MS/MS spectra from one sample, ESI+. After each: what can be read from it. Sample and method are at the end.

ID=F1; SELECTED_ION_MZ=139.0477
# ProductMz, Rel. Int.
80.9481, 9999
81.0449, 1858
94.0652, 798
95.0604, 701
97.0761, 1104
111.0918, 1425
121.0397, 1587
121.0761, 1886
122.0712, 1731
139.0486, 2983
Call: The ion is C4H8N2NaO2+. This ion alone may not settle the call. tR 0.3 min.

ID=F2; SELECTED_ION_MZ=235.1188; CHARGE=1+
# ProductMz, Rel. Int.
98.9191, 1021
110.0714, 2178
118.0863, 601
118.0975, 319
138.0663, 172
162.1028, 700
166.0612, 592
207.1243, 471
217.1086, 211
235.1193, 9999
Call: Likely Cyclo(his-pro), O=C1C(Cc2cnc[nH]2)N=C(O)C2CCCN12 (C11H14N4O2, [M+H]+). Class: Carboxylic acids and derivatives. (p = 0.72). tR 0.3 min.
Ranked candidates for C11H14N4O2 [M+H]+: Cyclo(his-pro), O=C1C(Cc2cnc[nH]2)N=C(O)C2CCCN12 0.72; none of these 0.28
Peak formulas, by exact mass: m/z 110.0714 C5H8N3+ histidine immonium; m/z 118.0863 C5H12NO2+; m/z 138.0663 C6H8N3O+ loss of C5H7NO; m/z 162.1028 C9H12N3+ loss of C2H3NO2; m/z 166.0612 C7H8N3O2+ loss of C4H7N; m/z 207.1243 C10H15N4O+ loss of CO; m/z 217.1086 C11H13N4O+ loss of H2O; m/z 235.1193 C11H15N4O2+ precursor

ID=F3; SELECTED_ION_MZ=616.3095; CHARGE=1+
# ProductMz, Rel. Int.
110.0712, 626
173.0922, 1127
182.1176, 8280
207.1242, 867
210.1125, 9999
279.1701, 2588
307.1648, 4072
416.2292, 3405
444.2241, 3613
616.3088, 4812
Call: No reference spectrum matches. Candidate ion formulas, none certain: C27H47N5O9P+ (score 0.37, explains 100%). Small ions: 173.0922 C7H13N2O3+, 110.0712 C5H8N3+. tR 2.4 min.

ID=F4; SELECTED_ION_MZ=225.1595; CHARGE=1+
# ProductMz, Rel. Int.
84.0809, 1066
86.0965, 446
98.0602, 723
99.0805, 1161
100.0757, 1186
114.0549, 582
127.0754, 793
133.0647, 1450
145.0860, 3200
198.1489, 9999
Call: Tentative composition C12H21N2O2+. A better scan would help confirm this. (p = 0.85). tR 3.0 min.
Peak formulas, by exact mass: m/z 84.0809 C5H10N+; m/z 86.0965 C5H12N+; m/z 98.0602 C5H8NO+; m/z 99.0805 C6H11O+; m/z 100.0757 C5H10NO+; m/z 114.0549 C5H8NO2+; m/z 127.0754 C7H11O2+ loss of C5H10N2; m/z 133.0647 C9H9O+ loss of C3H12N2O; m/z 198.1489 C11H20NO2+ loss of HCN

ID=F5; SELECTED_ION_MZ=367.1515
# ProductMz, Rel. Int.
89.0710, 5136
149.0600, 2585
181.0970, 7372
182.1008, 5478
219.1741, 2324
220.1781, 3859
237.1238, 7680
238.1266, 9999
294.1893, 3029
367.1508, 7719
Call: Tentative composition C17H28KO6+. This ion alone may not settle the call. Some main peaks are unassigned, so the spectrum may be mixed. tR 4.2 min.

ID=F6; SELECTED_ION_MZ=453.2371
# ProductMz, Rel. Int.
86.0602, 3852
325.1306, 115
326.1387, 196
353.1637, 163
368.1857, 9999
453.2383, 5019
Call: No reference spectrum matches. Candidate ion formulas, none certain: C26H33N2O5+ (score 0.28, explains 100%). Small ions: 86.0602 C4H8NO+. tR 4.6 min.

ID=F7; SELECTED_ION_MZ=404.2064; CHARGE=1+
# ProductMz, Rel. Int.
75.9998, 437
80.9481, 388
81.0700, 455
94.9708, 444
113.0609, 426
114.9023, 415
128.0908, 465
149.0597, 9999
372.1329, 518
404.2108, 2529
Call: Tentative composition C22H30NO6+. (p = 0.68). tR 4.7 min.
Peak formulas, by exact mass: m/z 81.0700 C6H9+; m/z 149.0597 C9H9O2+; m/z 404.2108 C22H30NO6+ precursor

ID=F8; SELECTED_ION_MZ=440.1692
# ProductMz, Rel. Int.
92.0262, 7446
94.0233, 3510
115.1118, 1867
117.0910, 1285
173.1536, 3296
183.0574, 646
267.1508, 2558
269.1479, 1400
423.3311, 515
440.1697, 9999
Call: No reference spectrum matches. No confident formula. Small ions: 173.1536 C10H21O2+, 117.0910 C6H13O2+, 115.1118 C7H15O+. tR 4.9 min.

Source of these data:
Organism: Homo sapiens
Mass spectrometer: Q Exactive
Sample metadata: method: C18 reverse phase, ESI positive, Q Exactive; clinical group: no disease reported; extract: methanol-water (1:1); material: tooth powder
Dataset: phase2 1000 teeth
